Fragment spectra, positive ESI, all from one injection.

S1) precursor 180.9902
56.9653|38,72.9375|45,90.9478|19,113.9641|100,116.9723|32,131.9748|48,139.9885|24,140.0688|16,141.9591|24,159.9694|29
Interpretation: Reads as inorganic or metal-containing ion. Estimated probability 0.80. RT = 4.6 min

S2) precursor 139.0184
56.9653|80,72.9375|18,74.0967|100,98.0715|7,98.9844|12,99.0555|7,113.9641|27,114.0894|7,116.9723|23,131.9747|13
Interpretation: No confident formula. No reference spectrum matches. RT = 4.6 min

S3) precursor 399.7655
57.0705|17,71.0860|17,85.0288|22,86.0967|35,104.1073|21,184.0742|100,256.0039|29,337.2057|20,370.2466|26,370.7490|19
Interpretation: Low-mass fragments fit 104.1073 C5H14NO+, 86.0967 C5H12N+, 85.0288 C4H5O2+, 71.0860 C5H11+, 57.0705 C4H9+. No confident formula. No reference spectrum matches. RT = 5.0 min

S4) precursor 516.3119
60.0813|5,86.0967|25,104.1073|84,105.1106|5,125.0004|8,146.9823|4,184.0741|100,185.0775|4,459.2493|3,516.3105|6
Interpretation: A weak lead: LPC 18:4, C26H46NO7P, [M+H]+. Estimated probability 0.70. RT = 4.7 min.
Annotated peaks: m/z 60.0813 C3H10N+; m/z 86.0967 C5H12N+; m/z 104.1073 C5H14NO+; m/z 125.0004 C2H6O4P+; m/z 184.0741 C5H15NO4P+; m/z 516.3105 C26H47NO7P+ precursor

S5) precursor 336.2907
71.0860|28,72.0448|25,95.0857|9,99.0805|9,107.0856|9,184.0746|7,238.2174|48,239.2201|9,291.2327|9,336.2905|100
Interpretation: Ion formula probably C21H38NO2+. This scan alone may not settle the call. Estimated probability 0.89. RT = 5.7 min.
Annotated peaks: m/z 71.0860 C5H11+; m/z 72.0448 C3H6NO+; m/z 95.0857 C7H11+; m/z 99.0805 C6H11O+; m/z 107.0856 C8H11+; m/z 238.2174 C15H28NO+ (C6H10O lost); m/z 291.2327 C19H31O2+ (C2H7N lost); m/z 336.2905 C21H38NO2+ precursor

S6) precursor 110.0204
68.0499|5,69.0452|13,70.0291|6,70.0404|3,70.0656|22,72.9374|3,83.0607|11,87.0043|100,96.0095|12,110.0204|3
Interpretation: Low-mass fragments fit 70.0291 C3H4NO+. No confident formula. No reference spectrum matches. RT = 5.7 min

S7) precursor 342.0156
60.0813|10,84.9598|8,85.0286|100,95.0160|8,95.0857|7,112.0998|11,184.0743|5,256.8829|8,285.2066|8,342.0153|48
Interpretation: Low-mass fragments fit 95.0857 C7H11+, 85.0286 C4H5O2+, 60.0813 C3H10N+. Formula candidates: C9H14NO9P2+, score 0.09. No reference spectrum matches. RT = 4.6 min

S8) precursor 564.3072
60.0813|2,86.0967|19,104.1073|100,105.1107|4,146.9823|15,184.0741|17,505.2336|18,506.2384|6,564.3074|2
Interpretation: A weak lead: LPC 20:5, C28H48NO7P, [M+Na]+. Estimated probability 0.50. RT = 4.9 min.
Annotated peaks: m/z 86.0967 C5H12N+; m/z 104.1073 C5H14NO+; m/z 146.9823 C2H5NaO4P+; m/z 505.2336 C25H39NaO7P+ (C3H9N lost); m/z 564.3074 C28H48NNaO7P+ precursor

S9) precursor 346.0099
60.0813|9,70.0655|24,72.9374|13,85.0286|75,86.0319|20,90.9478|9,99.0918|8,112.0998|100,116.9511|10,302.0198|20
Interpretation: Likely iron adduct ion: FeC10H14N2O8+. Estimated probability 0.72. RT = 4.6 min

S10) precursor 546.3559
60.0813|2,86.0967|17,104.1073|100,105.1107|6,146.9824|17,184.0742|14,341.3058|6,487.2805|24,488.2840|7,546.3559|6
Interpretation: Ion C26H54NNaO7P+, likely [M+Na]+ of C26H54NO7P; structure open. Likely class: Glycerophospholipids. Estimated probability 0.98. RT = 5.4 min.
Annotated peaks: m/z 86.0967 C5H12N+; m/z 104.1073 C5H14NO+; m/z 146.9824 C2H5NaO4P+; m/z 341.3058 C21H41O3+; m/z 487.2805 C23H45NaO7P+ (C3H9N lost); m/z 546.3559 C26H54NNaO7P+ precursor

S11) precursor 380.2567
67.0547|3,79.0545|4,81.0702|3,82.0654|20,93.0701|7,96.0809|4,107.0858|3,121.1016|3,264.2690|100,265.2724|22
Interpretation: Probably SPBP 18:1;O2, C18H38NO5P, as [M+H]+. Some main peaks are unassigned, so the spectrum may be mixed. RT = 4.8 min

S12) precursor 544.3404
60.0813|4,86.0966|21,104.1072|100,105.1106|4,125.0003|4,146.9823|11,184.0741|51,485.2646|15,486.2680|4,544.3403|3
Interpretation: Probably LPC 18:1, C26H52NO7P, as [M+Na]+. This ion alone may not settle the call. Estimated probability 0.87. RT = 5.3 min.
Annotated peaks: m/z 86.0966 C5H12N+; m/z 104.1072 C5H14NO+; m/z 146.9823 C2H5NaO4P+; m/z 485.2646 C23H43NaO7P+ (C3H9N lost); m/z 544.3403 C26H52NNaO7P+ precursor

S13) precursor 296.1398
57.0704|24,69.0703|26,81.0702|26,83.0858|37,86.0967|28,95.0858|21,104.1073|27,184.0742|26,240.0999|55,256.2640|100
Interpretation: Low-mass fragments fit 104.1073 C5H14NO+, 95.0858 C7H11+, 86.0967 C5H12N+, 83.0858 C6H11+, 81.0702 C6H9+, 69.0703 C5H9+, 57.0704 C4H9+. No confident formula. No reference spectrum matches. RT = 5.0 min

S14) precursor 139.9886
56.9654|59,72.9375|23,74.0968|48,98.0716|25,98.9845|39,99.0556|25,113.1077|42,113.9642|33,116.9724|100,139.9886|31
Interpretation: Reads as inorganic or metal-containing ion. This scan alone may not settle the call. Estimated probability 0.78. RT = 4.9 min

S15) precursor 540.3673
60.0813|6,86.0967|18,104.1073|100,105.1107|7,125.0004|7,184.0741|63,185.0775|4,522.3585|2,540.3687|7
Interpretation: Ion C26H55NO8P+, likely [M+H]+ of C26H54NO8P; structure open. Estimated probability 0.95. RT = 5.2 min.
Annotated peaks: m/z 60.0813 C3H10N+; m/z 86.0967 C5H12N+; m/z 104.1073 C5H14NO+; m/z 125.0004 C2H6O4P+; m/z 184.0741 C5H15NO4P+; m/z 540.3687 C26H55NO8P+ precursor

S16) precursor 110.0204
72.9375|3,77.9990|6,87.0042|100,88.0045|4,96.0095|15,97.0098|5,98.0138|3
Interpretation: Likely magnesium adduct ion: MgC2H4N3O+. This scan alone may not settle the call. Estimated probability 0.90. RT = 5.1 min

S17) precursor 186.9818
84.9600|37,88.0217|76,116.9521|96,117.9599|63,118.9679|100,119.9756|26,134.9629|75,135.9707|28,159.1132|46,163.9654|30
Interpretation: Reads as inorganic or metal-containing ion. This scan alone may not settle the call. Estimated probability 0.78. RT = 4.6 min

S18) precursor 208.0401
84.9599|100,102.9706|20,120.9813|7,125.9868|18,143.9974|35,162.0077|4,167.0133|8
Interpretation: Likely calcium adduct ion: CaC7H10N3O2+. Estimated probability 0.80. RT = 4.8 min

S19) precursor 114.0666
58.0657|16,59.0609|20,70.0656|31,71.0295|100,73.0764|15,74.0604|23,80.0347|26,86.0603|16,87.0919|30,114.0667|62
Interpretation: Ion formula probably C4H8N3O+. This spectrum alone may not be enough to confirm it. RT = 4.8 min

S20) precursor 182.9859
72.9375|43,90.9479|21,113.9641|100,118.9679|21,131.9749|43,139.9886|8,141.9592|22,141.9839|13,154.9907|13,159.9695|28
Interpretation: Reads as inorganic or metal-containing ion. Estimated probability 0.80. RT = 4.9 min

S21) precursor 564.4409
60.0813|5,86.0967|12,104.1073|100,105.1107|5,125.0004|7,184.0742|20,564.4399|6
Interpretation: Ion C30H63NO6P+, likely [M+H]+ of C30H62NO6P; structure open. Likely class: Glycerophospholipids. Estimated probability 0.94. RT = 5.3 min.
Annotated peaks: m/z 60.0813 C3H10N+; m/z 86.0967 C5H12N+; m/z 104.1073 C5H14NO+; m/z 125.0004 C2H6O4P+; m/z 184.0742 C5H15NO4P+; m/z 564.4399 C30H63NO6P+ precursor

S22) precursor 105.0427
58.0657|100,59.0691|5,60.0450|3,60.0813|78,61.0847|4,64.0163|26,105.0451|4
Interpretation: The ion is C4H6N2Na+. This ion alone may not settle the call. RT = 4.8 min

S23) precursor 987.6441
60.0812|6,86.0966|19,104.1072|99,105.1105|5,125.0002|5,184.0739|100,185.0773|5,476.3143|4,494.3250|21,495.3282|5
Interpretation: Ion formula probably C48H97N2O14P2+. Likely class: Glycerophospholipids. Estimated probability 0.88. RT = 4.9 min.
Annotated peaks: m/z 60.0812 C3H10N+; m/z 86.0966 C5H12N+; m/z 104.1072 C5H14NO+; m/z 125.0002 C2H6O4P+; m/z 184.0739 C5H15NO4P+; m/z 494.3250 C24H49NO7P+

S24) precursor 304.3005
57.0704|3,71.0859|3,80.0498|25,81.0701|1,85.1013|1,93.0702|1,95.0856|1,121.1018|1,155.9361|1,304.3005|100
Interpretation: Cetylpyridinium, CCCCCCCCCCCCCCCC[n+]1ccccc1 or a close isomer (C21H38N, [M]+). Likely class: Pyridines and derivatives. This scan alone may not settle the call. Estimated probability 0.91. RT = 5.6 min.
Ranked candidates for C21H38N [M]+: 0.91 Cetylpyridinium, CCCCCCCCCCCCCCCC[n+]1ccccc1; 0.09 something else
Annotated peaks: m/z 57.0704 C4H9+; m/z 71.0859 C5H11+; m/z 80.0498 C5H6N+; m/z 81.0701 C6H9+; m/z 95.0856 C7H11+; m/z 304.3005 C21H38N+ precursor

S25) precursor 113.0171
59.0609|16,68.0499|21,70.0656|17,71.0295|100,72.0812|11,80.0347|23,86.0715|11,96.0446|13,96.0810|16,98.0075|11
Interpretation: No confident formula. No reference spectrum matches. RT = 4.9 min

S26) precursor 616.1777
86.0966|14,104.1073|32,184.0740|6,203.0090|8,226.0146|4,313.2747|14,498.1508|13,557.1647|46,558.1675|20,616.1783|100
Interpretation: Low-mass fragments fit 104.1073 C5H14NO+, 86.0966 C5H12N+. No confident formula. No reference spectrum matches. RT = 4.9 min

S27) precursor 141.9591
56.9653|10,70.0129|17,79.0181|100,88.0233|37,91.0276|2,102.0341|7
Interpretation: No confident formula. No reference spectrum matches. RT = 4.7 min

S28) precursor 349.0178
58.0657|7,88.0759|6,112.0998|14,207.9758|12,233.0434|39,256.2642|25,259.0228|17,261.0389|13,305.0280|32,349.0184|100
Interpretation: Precursor loses CO2 to 305.0280. Low-mass fragments fit 88.0759 C4H10NO+, 58.0657 C3H8N+. No confident formula. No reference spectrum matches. RT = 4.6 min

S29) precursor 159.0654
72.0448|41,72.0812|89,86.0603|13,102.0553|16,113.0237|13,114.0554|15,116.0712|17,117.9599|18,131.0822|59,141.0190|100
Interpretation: Ion formula probably C7H11O4+. Possibly formed in the source. Some main peaks are unassigned, so the spectrum may be mixed. RT = 4.7 min

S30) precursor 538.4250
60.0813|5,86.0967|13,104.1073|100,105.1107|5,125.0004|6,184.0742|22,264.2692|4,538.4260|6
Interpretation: Ion C28H61NO6P+, likely [M+H]+ of C28H60NO6P; structure open. Likely class: Glycerophospholipids. Estimated probability 0.88. RT = 5.2 min.
Annotated peaks: m/z 60.0813 C3H10N+; m/z 86.0967 C5H12N+; m/z 104.1073 C5H14NO+; m/z 125.0004 C2H6O4P+; m/z 184.0742 C5H15NO4P+; m/z 538.4260 C28H61NO6P+ precursor

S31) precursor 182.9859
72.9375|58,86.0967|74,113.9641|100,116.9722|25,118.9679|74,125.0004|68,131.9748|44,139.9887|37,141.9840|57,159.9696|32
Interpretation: Reads as inorganic or metal-containing ion. Estimated probability 0.80. RT = 5.7 min

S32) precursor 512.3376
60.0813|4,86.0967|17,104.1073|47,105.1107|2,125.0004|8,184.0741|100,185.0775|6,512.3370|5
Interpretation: A weak lead: LPC 16:0;O, C24H50NO8P, [M+H]+. Estimated probability 0.99. RT = 4.9 min.
Annotated peaks: m/z 60.0813 C3H10N+; m/z 86.0967 C5H12N+; m/z 104.1073 C5H14NO+; m/z 125.0004 C2H6O4P+; m/z 184.0741 C5H15NO4P+; m/z 512.3370 C24H51NO8P+ precursor

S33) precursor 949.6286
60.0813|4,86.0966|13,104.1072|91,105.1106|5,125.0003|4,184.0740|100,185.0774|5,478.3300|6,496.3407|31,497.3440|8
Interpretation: Low-mass fragments fit 104.1072 C5H14NO+, 86.0966 C5H12N+. No confident formula. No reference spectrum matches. RT = 5.1 min

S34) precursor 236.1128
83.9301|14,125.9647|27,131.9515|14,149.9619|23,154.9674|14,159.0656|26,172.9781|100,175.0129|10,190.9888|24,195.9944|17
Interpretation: The ion is C9H18NO6+. Some main peaks are unassigned, so the spectrum may be mixed. RT = 4.7 min

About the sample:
Sample origin: Mus musculus
Instrument: Q Exactive
Preparation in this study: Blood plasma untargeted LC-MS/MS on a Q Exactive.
Material: blood plasma
Time: 10 weeks
Project: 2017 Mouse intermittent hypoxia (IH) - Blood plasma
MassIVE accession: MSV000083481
